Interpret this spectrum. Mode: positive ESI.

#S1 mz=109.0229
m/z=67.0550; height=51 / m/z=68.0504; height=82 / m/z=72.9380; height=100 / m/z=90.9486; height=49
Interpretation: Reads as inorganic or metal-containing ion. This scan alone may not settle the call. RT 13.2 min.

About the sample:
Species: Mus musculus
MS platform: Q Exactive
Preparation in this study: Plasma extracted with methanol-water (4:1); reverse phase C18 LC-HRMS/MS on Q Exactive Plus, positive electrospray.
Material: blood plasma
Strain: C57Bl/6j
Health: healthy
Treatment: prebiotic
Extract: methanol-water (4:1)
Method: C18 positive, Q Exactive Plus
Data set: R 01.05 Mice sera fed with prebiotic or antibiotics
Keywords: C57Bl/6, Mice, plasma
